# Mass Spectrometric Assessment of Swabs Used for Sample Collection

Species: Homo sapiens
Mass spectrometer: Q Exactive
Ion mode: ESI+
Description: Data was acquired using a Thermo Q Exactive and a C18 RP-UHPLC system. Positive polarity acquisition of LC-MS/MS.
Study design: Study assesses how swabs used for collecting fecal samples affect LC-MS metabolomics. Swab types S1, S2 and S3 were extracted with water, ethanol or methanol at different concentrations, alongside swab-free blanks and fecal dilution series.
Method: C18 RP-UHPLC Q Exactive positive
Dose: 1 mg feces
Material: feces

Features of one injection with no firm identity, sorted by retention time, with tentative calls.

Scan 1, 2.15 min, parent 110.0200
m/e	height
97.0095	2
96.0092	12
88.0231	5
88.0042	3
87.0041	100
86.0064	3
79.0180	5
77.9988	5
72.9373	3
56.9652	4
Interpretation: Likely magnesium adduct ion: MgC2H4N3O+.

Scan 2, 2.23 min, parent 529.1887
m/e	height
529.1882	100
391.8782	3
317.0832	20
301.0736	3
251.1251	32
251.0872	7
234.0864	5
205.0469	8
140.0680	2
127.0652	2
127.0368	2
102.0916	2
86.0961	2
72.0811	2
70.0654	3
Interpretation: The ion is C22H34NaO13+. This scan alone may not settle the call.
Ranked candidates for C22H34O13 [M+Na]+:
- 7% COc1ccc(CCOC2OC(COC3OC(CO)C(O)C(O)C3O)C(O)C(O)C2O)cc1OC
- 3% COc1cc(CCCOC2OC(CO)C(O)C(O)C2O)ccc1OC1OC(CO)C(O)C(O)C1O
- 90% none of these
Peaks:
- 529.1882 C22H34NaO13+ (precursor)
- 317.0832 C11H18NaO9+
- 251.1251 C12H20NaO4+
- 234.0864 C11H15NaO4+•
- 205.0469 C9H10NaO4+
- 127.0368 C4H8NaO3+

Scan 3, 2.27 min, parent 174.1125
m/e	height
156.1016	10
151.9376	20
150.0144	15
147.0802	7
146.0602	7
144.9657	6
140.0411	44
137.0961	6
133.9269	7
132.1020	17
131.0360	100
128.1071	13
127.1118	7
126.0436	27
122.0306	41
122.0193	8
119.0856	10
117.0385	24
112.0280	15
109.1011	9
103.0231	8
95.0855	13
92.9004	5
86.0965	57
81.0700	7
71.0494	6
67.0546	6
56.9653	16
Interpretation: C8H16NO3+; most likely C8H15NO3 as [M+H]+. No structure assigned. Some main peaks are unassigned, so the spectrum may be mixed.

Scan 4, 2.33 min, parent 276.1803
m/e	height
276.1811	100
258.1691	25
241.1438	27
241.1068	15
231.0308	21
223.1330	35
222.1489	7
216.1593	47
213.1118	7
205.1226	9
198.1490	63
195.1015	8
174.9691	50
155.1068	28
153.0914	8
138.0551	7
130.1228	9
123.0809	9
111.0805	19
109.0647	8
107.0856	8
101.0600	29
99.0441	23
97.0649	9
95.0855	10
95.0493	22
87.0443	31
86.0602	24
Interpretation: Tentative composition C13H26NO5+.
Peaks:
- 276.1811 C13H26NO5+ (precursor)
- 258.1691 C13H24NO4+ loss of H2O
- 241.1438 C13H21O4+ loss of H2O + NH3
- 223.1330 C13H19O3+ loss of 2 H2O + NH3
- 222.1489 C13H20NO2+ loss of 3 H2O
- 216.1593 C11H22NO3+ loss of C2H4O2
- 213.1118 C11H17O4+ loss of C2H9NO
- 205.1226 C13H17O2+ loss of H9NO3
- 198.1490 C11H20NO2+ loss of C2H6O3
- 195.1015 C11H15O3+ loss of C2H11NO2
- 155.1068 C9H15O2+ loss of C4H11NO3
- 138.0551 C7H8NO2+ loss of C6H18O3
- 130.1228 C7H16NO+ loss of C6H10O4
- 123.0809 C8H11O+ loss of C5H15NO4
- 111.0805 C7H11O+ loss of C6H15NO4
- 109.0647 C7H9O+ loss of C6H17NO4
- 107.0856 C8H11+ loss of C5H15NO5
- 101.0600 C5H9O2+ loss of C8H17NO3
- 99.0441 C5H7O2+ loss of C8H19NO3
- 97.0649 C6H9O+ loss of C7H17NO4
- 95.0855 C7H11+ loss of C6H15NO5
- 95.0493 C6H7O+ loss of C7H19NO4
- 87.0443 C4H7O2+ loss of C9H19NO3
- 86.0602 C4H8NO+ loss of C9H18O4

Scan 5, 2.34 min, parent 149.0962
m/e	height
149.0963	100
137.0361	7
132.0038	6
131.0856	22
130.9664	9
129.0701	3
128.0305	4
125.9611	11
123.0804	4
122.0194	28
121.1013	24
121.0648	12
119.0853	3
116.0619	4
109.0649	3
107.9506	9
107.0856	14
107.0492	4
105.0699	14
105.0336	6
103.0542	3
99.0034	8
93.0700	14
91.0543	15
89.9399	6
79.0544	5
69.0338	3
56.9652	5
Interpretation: The ion is C10H13O+.
Peaks:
- 149.0963 C10H13O+ (precursor)
- 131.0856 C10H11+ loss of H2O
- 123.0804 C8H11O+ loss of C2H2
- 121.1013 C9H13+ loss of CO
- 121.0648 C8H9O+ loss of C2H4
- 119.0853 C9H11+ loss of CH2O
- 116.0619 C9H8+•
- 109.0649 C7H9O+ loss of C3H4
- 107.0856 C8H11+ loss of C2H2O
- 107.0492 C7H7O+ loss of C3H6
- 105.0699 C8H9+ loss of C2H4O
- 105.0336 C7H5O+ loss of C3H8
- 103.0542 C8H7+ loss of C2H6O
- 93.0700 C7H9+ loss of C3H4O
- 91.0543 C7H7+ loss of C3H6O
- 79.0544 C6H7+ loss of C4H6O
- 69.0338 C4H5O+ loss of C6H8

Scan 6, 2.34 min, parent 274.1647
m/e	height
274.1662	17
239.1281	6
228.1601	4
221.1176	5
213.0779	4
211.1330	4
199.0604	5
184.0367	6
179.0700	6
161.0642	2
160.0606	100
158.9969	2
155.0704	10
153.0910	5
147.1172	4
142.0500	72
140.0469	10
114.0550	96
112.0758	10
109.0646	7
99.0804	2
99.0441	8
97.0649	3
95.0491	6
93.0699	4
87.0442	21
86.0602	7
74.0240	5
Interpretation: C13H24NO5+; most likely C13H23NO5 as [M+H]+. No structure assigned. Class: Carboxylic acids and derivatives.
Peaks:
- 274.1662 C13H24NO5+ (precursor)
- 239.1281 C13H19O4+ loss of H2O + NH3
- 228.1601 C12H22NO3+ loss of CH2O2
- 221.1176 C13H17O3+ loss of 2 H2O + NH3
- 211.1330 C12H19O3+ loss of CH5NO2
- 179.0700 C10H11O3+ loss of C3H13NO2
- 160.0606 C6H10NO4+ loss of C7H14O
- 155.0704 C8H11O3+ loss of C5H13NO2
- 153.0910 C9H13O2+ loss of C4H11NO3
- 147.1172 C11H15+ loss of C2H9NO5
- 142.0500 C6H8NO3+ loss of C7H16O2
- 114.0550 C5H8NO2+ loss of C8H16O3
- 112.0758 C6H10NO+ loss of C7H14O4
- 109.0646 C7H9O+ loss of C6H15NO4
- 99.0441 C5H7O2+ loss of C8H17NO3
- 95.0491 C6H7O+ loss of C7H17NO4
- 93.0699 C7H9+ loss of C6H15NO5
- 87.0442 C4H7O2+ loss of C9H17NO3
- 86.0602 C4H8NO+ loss of C9H16O4
- 74.0240 C2H4NO2+

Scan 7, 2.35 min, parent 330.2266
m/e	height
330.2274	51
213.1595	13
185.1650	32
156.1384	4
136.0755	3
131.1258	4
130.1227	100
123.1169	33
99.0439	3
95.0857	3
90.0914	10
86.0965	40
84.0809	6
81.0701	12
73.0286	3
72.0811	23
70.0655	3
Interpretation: C17H32NO5+; most likely C17H31NO5 as [M+H]+. No structure assigned. This scan alone may not settle the call.
Peaks:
- 330.2274 C17H32NO5+ (precursor)
- 156.1384 C9H18NO+ loss of C8H14O4
- 130.1227 C7H16NO+
- 123.1169 C9H15+
- 90.0914 C4H12NO+
- 86.0965 C5H12N+
- 84.0809 C5H10N+
- 81.0701 C6H9+
- 72.0811 C4H10N+

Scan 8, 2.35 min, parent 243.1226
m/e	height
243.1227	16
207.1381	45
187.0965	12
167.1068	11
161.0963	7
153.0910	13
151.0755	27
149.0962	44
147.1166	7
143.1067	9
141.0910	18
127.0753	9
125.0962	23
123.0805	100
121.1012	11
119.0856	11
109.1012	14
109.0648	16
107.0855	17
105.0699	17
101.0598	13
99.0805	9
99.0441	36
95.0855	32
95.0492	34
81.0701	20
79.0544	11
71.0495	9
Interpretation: C12H19O5+; most likely C12H18O5 as [M+H]+. No structure assigned.
Peaks:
- 243.1227 C12H19O5+ (precursor)
- 187.0965 C9H15O4+ loss of C3H4O
- 167.1068 C10H15O2+ loss of C2H4O3
- 161.0963 C11H13O+ loss of CH6O4
- 153.0910 C9H13O2+ loss of C3H6O3
- 151.0755 C9H11O2+ loss of C3H8O3
- 149.0962 C10H13O+ loss of C2H6O4
- 147.1166 C11H15+ loss of CH4O5
- 143.1067 C8H15O2+ loss of C4H4O3
- 141.0910 C8H13O2+ loss of C4H6O3
- 127.0753 C7H11O2+ loss of C5H8O3
- 125.0962 C8H13O+ loss of C4H6O4
- 123.0805 C8H11O+ loss of C4H8O4
- 121.1012 C9H13+ loss of C3H6O5
- 119.0856 C9H11+ loss of C3H8O5
- 109.1012 C8H13+ loss of C4H6O5
- 109.0648 C7H9O+ loss of C5H10O4
- 107.0855 C8H11+ loss of C4H8O5
- 105.0699 C8H9+ loss of C4H10O5
- 101.0598 C5H9O2+ loss of C7H10O3
- 99.0805 C6H11O+ loss of C6H8O4
- 99.0441 C5H7O2+ loss of C7H12O3
- 95.0855 C7H11+ loss of C5H8O5
- 95.0492 C6H7O+ loss of C6H12O4
- 81.0701 C6H9+ loss of C6H10O5
- 79.0544 C6H7+ loss of C6H12O5
- 71.0495 C4H7O+ loss of C8H12O4

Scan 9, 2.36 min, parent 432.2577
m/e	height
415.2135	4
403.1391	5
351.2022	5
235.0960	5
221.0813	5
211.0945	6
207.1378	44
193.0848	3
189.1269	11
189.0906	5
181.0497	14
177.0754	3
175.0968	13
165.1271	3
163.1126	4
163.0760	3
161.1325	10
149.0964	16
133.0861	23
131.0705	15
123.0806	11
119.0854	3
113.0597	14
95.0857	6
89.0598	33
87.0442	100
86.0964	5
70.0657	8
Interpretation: Low-mass fragments fit 161.1325 C12H17+, 149.0964 C10H13O+, 133.0861 C6H13O3+, 131.0705 C6H11O3+, 123.0806 C8H11O+, 95.0857 C7H11+, 89.0598 C4H9O2+, 87.0442 C4H7O2+, 70.0657 C4H8N+. Often a marker: 133.0861 (polyethylene glycol unit), 89.0598 (polyethylene glycol unit); isomers are possible. Formula candidates: C21H38NO8+ (94% of fragment height). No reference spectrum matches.

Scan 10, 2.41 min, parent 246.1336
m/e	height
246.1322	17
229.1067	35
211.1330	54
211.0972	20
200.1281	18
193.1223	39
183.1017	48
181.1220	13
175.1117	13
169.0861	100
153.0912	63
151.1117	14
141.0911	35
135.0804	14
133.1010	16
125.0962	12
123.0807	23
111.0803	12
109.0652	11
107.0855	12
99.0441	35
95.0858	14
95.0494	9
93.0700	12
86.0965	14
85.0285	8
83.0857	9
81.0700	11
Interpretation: C11H20NO5+; most likely C11H16O5 as [M+NH4]+. No structure assigned.
Peaks:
- 246.1322 C11H20NO5+ (precursor)
- 229.1067 C11H17O5+ loss of NH3
- 211.0972 C11H15O4+ loss of H2O + NH3
- 200.1281 C10H18NO3+ loss of CH2O2
- 183.1017 C10H15O3+ loss of CH5NO2
- 169.0861 C9H13O3+ loss of C2H7NO2
- 153.0912 C9H13O2+ loss of C2H7NO3
- 151.1117 C10H15O+ loss of CH5NO4
- 141.0911 C8H13O2+ loss of C3H7NO3
- 135.0804 C9H11O+ loss of C2H9NO4
- 133.1010 C10H13+ loss of CH7NO5
- 125.0962 C8H13O+ loss of C3H7NO4
- 123.0807 C8H11O+ loss of C3H9NO4
- 111.0803 C7H11O+ loss of C4H9NO4
- 109.0652 C7H9O+ loss of C4H11NO4
- 107.0855 C8H11+ loss of C3H9NO5
- 99.0441 C5H7O2+ loss of C6H13NO3
- 95.0858 C7H11+ loss of C4H9NO5
- 95.0494 C6H7O+ loss of C5H13NO4
- 93.0700 C7H9+ loss of C4H11NO5
- 85.0285 C4H5O2+ loss of C7H15NO3
- 83.0857 C6H11+ loss of C5H9NO5
- 81.0700 C6H9+ loss of C5H11NO5

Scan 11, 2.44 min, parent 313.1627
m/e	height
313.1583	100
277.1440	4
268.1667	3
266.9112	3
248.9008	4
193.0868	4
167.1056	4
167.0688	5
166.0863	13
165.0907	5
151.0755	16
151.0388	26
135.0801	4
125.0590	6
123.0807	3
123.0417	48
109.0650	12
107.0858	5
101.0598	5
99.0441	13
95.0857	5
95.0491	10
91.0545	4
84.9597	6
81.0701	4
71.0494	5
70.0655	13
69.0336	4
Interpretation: Low-mass fragments fit 123.0807 C8H11O+, 109.0650 C7H9O+, 107.0858 C8H11+, 95.0857 C7H11+, 91.0545 C7H7+, 81.0701 C6H9+, 71.0494 C4H7O+, 70.0655 C4H8N+, 69.0336 C4H5O+. Often a marker: 70.0655 (proline immonium); isomers are possible. No formula scored well. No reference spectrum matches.

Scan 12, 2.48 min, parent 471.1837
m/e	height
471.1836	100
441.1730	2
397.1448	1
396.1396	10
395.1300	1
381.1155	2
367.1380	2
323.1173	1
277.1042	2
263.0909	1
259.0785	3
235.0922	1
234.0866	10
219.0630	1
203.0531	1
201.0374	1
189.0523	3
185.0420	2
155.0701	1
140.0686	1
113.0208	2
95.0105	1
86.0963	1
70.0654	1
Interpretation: C20H32NaO11+; most likely C20H32O11 as [M+Na]+. No structure assigned. This scan alone may not settle the call.
Ranked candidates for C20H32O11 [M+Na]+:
- 17% COc1cc(CCCO)cc(OC)c1OC(CO)COC1OC(CO)C(O)C(O)C1O (in silico)
- 11% COc1cc(OC(CO)COC2OC(CO)C(O)C(O)C2O)c(OC)cc1CCCO
- 72% none of these
Peaks:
- 471.1836 C20H32NaO11+ (precursor)
- 441.1730 C19H30NaO10+ loss of CH2O
- 395.1300 C17H24NaO9+ loss of C3H8O2
- 381.1155 C16H22NaO9+ loss of C4H10O2
- 277.1042 C13H18NaO5+ loss of C7H14O6
- 259.0785 C9H16NaO7+
- 234.0866 C11H15NaO4+•
- 219.0630 C10H12NaO4+
- 203.0531 C6H12NaO6+
- 201.0374 C6H10NaO6+
- 189.0523 C9H10NaO3+
- 185.0420 C6H10NaO5+
- 155.0701 C8H11O3+
- 113.0208 C3H6NaO3+
- 95.0105 C3H4NaO2+

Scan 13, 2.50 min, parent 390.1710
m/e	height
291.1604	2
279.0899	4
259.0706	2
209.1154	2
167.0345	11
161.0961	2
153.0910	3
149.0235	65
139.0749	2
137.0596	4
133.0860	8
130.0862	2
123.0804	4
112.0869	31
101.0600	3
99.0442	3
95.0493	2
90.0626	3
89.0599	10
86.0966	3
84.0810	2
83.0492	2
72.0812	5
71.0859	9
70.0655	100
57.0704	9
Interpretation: Low-mass fragments fit 89.0599 C4H9O2+, 72.0812 C4H10N+, 71.0859 C5H11+, 70.0655 C4H8N+, 57.0704 C4H9+. Often a marker: 70.0655 (proline immonium); isomers are possible. No formula scored well. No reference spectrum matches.

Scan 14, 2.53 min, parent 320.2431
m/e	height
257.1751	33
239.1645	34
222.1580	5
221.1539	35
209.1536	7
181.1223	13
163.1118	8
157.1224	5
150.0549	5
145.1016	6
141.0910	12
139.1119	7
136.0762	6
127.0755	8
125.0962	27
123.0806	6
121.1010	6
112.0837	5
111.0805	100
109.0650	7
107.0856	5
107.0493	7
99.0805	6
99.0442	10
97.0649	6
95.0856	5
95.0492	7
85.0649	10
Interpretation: C16H34NO5+; most likely C16H30O5 as [M+NH4]+. No structure assigned.
Peaks:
- 257.1751 C14H25O4+ loss of C2H9NO
- 239.1645 C14H23O3+ loss of C2H11NO2
- 221.1539 C14H21O2+ loss of C2H13NO3
- 209.1536 C13H21O2+ loss of C3H13NO3
- 163.1118 C11H15O+ loss of C5H19NO4
- 157.1224 C9H17O2+ loss of C7H17NO3
- 145.1016 C11H13+ loss of C5H21NO5
- 141.0910 C8H13O2+ loss of C8H21NO3
- 139.1119 C9H15O+ loss of C7H19NO4
- 127.0755 C7H11O2+ loss of C9H23NO3
- 125.0962 C8H13O+ loss of C8H21NO4
- 123.0806 C8H11O+ loss of C8H23NO4
- 121.1010 C9H13+ loss of C7H21NO5
- 111.0805 C7H11O+
- 109.0650 C7H9O+
- 107.0856 C8H11+
- 107.0493 C7H7O+
- 99.0805 C6H11O+
- 99.0442 C5H7O2+
- 97.0649 C6H9O+
- 95.0856 C7H11+
- 95.0492 C6H7O+
- 85.0649 C5H9O+

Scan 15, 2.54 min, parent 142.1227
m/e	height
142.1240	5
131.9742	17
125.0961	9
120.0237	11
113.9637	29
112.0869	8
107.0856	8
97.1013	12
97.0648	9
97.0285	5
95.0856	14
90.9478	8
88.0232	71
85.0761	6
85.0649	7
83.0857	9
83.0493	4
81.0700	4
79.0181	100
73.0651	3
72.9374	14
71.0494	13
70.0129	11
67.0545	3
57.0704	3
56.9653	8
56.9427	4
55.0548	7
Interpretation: Tentative composition C8H16NO+. May be an in-source fragment. Some main peaks are unassigned, so the spectrum may be mixed.

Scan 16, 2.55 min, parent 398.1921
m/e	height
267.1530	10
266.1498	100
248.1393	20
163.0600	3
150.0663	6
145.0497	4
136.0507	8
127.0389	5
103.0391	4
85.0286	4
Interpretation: Mass differences fit C5H8O4 to 266.1498. Formula candidates: C18H28N3O7+ (89% of fragment height). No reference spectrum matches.

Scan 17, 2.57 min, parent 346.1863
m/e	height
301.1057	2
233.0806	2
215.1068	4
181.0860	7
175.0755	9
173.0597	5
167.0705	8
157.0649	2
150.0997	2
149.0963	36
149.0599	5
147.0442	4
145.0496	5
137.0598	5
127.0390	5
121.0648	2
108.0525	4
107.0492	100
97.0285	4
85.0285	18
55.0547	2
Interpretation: Tentatively Rhododendrin, CC(CCc1ccc(O)cc1)OC1OC(CO)C(O)C(O)C1O or a related isomer (C16H24O7, [M+NH4]+). Class: Fatty Acyls.
Ranked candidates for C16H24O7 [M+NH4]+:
- 68% Rhododendrin, CC(CCc1ccc(O)cc1)OC1OC(CO)C(O)C(O)C1O
- 6% CC(O)CCc1ccc(OC2OC(CO)C(O)C(O)C2O)cc1
- 26% none of these
Peaks:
- 181.0860 C10H13O3+ loss of C6H15NO4
- 175.0755 C11H11O2+ loss of C5H17NO5
- 173.0597 C11H9O2+ loss of C5H19NO5
- 167.0705 C9H11O3+ loss of C7H17NO4
- 149.0963 C10H13O+ loss of C6H15NO6
- 149.0599 C9H9O2+ loss of C7H19NO5
- 147.0442 C9H7O2+ loss of C7H21NO5
- 145.0496 C6H9O4+
- 137.0598 C8H9O2+
- 127.0390 C6H7O3+
- 107.0492 C7H7O+
- 85.0285 C4H5O2+

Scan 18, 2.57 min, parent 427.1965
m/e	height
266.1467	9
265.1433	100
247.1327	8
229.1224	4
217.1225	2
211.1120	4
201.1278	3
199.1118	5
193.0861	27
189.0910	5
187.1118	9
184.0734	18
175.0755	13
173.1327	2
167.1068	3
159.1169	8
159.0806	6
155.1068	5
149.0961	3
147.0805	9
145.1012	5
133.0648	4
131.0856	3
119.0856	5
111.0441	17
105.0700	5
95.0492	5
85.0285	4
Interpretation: Likely calcium adduct ion: CaC18H33N3O6+.

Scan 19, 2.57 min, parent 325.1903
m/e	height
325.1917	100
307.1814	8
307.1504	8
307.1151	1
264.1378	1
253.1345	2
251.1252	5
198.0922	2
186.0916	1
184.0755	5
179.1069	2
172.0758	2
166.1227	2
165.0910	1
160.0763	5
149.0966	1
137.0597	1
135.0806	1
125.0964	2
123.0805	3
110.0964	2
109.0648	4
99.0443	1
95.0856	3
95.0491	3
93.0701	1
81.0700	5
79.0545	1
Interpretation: Mass differences fit H2O to 307.1814. Low-mass fragments fit 149.0966 C10H13O+, 135.0806 C9H11O+, 125.0964 C8H13O+, 110.0964 C7H12N+, 99.0443 C5H7O2+, 95.0856 C7H11+, 93.0701 C7H9+, 81.0700 C6H9+, 79.0545 C6H7+. No formula scored well. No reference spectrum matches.
